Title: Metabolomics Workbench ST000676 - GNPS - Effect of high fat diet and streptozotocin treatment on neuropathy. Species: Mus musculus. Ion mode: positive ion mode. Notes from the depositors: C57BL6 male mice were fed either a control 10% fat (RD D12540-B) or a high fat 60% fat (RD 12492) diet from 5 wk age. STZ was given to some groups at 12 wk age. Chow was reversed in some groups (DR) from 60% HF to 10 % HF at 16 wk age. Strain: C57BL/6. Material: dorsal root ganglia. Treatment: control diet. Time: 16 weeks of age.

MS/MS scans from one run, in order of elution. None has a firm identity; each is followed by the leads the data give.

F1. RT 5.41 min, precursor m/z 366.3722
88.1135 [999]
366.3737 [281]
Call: Tentative composition C24H48NO+. This scan alone may not settle the call.

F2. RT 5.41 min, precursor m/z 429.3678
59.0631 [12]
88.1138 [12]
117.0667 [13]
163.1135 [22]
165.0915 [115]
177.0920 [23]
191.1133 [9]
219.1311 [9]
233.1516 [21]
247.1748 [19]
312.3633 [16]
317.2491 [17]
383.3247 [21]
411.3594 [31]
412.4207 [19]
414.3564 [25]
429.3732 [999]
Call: Losses from the precursor: H2O to 411.3594, C2H6O to 383.3247. Candidate ion formulas, none certain: C24H49N2O4+ (52% of fragment height). Top candidate: [M+H]+ of C24H48N2O4. If C24H49N2O4+: fragments: 411.3594 C24H47N2O3+, 383.3247 C22H43N2O3+, 312.3633 C21H46N+, 177.0920 C11H13O2+, 165.0915 C10H13O2+, 117.0667 C4H9N2O2+. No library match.

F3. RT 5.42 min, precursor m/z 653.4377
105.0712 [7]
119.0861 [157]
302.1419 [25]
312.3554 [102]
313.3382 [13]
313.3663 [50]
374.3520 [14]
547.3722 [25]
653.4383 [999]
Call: Tentative composition C40H61O7+. This ion alone may not settle the call.

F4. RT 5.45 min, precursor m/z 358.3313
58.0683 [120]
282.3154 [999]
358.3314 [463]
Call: Tentative composition C21H44NO3+. (p = 0.69).
Fragment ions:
  282.3154 C19H40N+ loss of C2H4O3
  358.3314 C21H44NO3+ (precursor)

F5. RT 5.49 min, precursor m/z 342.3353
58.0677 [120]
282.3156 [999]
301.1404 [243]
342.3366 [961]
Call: Tentative composition C21H44NO2+. (p = 0.69).
Fragment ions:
  282.3156 C19H40N+ loss of C2H4O2
  342.3366 C21H44NO2+ (precursor)

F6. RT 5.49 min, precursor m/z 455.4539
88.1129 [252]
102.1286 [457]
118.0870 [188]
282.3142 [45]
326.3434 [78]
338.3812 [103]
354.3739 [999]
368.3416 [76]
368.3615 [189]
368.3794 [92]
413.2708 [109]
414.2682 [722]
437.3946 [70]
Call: Low-mass fragments fit 118.0870 C5H12NO2+, 102.1286 C6H16N+, 88.1129 C5H14N+. No confident formula. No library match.

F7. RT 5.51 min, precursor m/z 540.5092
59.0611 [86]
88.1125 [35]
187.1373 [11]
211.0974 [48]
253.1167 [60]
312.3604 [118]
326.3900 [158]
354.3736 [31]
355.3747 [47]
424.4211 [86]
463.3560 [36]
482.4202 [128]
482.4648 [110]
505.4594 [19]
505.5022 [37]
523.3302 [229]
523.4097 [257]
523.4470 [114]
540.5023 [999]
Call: Low-mass fragments fit 88.1125 C5H14N+, 59.0611 C2H7N2+. No confident formula. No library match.

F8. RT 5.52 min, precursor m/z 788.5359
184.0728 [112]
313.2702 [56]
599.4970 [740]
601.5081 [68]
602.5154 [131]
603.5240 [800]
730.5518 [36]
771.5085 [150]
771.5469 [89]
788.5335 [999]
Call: Losses from the precursor: NH3 to 771.5085. No confident formula. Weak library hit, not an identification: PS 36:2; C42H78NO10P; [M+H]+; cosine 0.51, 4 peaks.

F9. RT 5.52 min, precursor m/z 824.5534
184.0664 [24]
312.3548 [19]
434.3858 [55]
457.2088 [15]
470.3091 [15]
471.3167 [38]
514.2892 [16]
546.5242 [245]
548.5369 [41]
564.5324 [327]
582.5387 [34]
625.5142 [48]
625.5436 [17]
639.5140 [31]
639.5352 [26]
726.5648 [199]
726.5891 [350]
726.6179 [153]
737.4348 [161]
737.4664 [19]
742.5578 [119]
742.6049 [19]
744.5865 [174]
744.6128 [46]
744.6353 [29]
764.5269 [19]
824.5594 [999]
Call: Ion C42H82NO12S+, likely [M+H]+ of C42H81NO12S; structure open. Likely class: Sphingolipids. (p = 0.76).
Fragment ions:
  434.3858 C24H52NO5+
  457.2088 C19H37O10S+
  470.3091 C25H44NO7+
  471.3167 C22H47O10+
  546.5242 C36H68NO2+
  548.5369 C36H70NO2+
  564.5324 C36H70NO3+
  625.5142 C41H69O4+
  639.5352 C39H75O4S+
  726.5648 C42H78O9+•
  726.5891 C42H80NO8+ loss of H2O4S
  742.5578 C42H78O10+•
  824.5594 C42H82NO12S+ (precursor)

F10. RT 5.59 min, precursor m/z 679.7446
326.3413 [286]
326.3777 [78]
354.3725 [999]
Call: Candidate ion formulas, none certain: C45H95N2O+ (100% of fragment height). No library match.

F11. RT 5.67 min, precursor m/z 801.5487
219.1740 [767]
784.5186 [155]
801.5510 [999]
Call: [M+NH4]+ of C48H69N3O6; best candidate, uncertain: Irganox 3114, CC(C)(C)c1cc(Cn2c(=O)n(Cc3cc(C(C)(C)C)c(O)c(C(C)(C)C)c3)c(=O)n(Cc3cc(C(C)(C)C)c(O)c(C(C)(C)C)c3)c2=O)cc(C(C)(C)C)c1O. Likely class: Benzene and substituted derivatives. (p = 0.65).
Fragment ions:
  219.1740 C15H23O+
  801.5510 C48H73N4O6+ (precursor)
Structure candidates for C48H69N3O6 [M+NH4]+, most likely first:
  65% Irganox 3114, CC(C)(C)c1cc(Cn2c(=O)n(Cc3cc(C(C)(C)C)c(O)c(C(C)(C)C)c3)c(=O)n(Cc3cc(C(C)(C)C)c(O)c(C(C)(C)C)c3)c2=O)cc(C(C)(C)C)c1O
  35% not listed

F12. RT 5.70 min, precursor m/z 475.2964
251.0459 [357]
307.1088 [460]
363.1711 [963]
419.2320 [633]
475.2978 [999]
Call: [M+H]+ of C28H43O4P; best candidate, uncertain: bis(2,4-ditert-butylphenyl) hydrogen phosphate, CC(C)(C)c1ccc(OP(=O)(O)Oc2ccc(C(C)(C)C)cc2C(C)(C)C)c(C(C)(C)C)c1. Likely class: Organic phosphoric acids and derivatives. (p = 0.59).
Fragment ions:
  251.0459 C12H12O4P+
  307.1088 C16H20O4P+
  363.1711 C20H28O4P+
  419.2320 C24H36O4P+ loss of C4H8
  475.2978 C28H44O4P+ (precursor)
Structure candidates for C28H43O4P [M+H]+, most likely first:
  59% bis(2,4-ditert-butylphenyl) hydrogen phosphate, CC(C)(C)c1ccc(OP(=O)(O)Oc2ccc(C(C)(C)C)cc2C(C)(C)C)c(C(C)(C)C)c1
  41% not listed

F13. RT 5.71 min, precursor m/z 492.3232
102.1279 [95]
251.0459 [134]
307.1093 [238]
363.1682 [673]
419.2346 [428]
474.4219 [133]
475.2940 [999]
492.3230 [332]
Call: [M+NH4]+ of C28H43O4P; best candidate, uncertain: bis(2,4-ditert-butylphenyl) hydrogen phosphate, CC(C)(C)c1ccc(OP(=O)(O)Oc2ccc(C(C)(C)C)cc2C(C)(C)C)c(C(C)(C)C)c1. Likely class: Organic phosphoric acids and derivatives. (p = 0.63).
Fragment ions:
  251.0459 C12H12O4P+
  307.1093 C16H20O4P+
  419.2346 C24H36O4P+ loss of C4H11N
  475.2940 C28H44O4P+ loss of NH3
  492.3230 C28H47NO4P+ (precursor)
Structure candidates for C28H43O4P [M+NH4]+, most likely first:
  63% bis(2,4-ditert-butylphenyl) hydrogen phosphate, CC(C)(C)c1ccc(OP(=O)(O)Oc2ccc(C(C)(C)C)cc2C(C)(C)C)c(C(C)(C)C)c1
  37% not listed

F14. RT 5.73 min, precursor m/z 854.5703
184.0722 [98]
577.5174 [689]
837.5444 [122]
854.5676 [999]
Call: A weak lead: PI 34:1, C43H81O13P, [M+NH4]+. (p = 0.58).
Fragment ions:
  184.0722 C5H15NO4P+
  577.5174 C37H69O4+
  837.5444 C43H82O13P+ loss of NH3
  854.5676 C43H85NO13P+ (precursor)

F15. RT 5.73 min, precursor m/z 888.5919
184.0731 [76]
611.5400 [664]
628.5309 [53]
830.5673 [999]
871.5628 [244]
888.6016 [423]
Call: Ion C47H87NO12P+, likely [M+NH4]+ of C47H83O12P; structure open. This scan alone may not settle the call. (p = 0.76).
Fragment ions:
  184.0731 C5H15NO4P+
  611.5400 C41H71O3+
  628.5309 C40H70NO4+
  830.5673 C45H83O11P+•
  871.5628 C47H84O12P+ loss of NH3
  888.6016 C47H87NO12P+ (precursor)
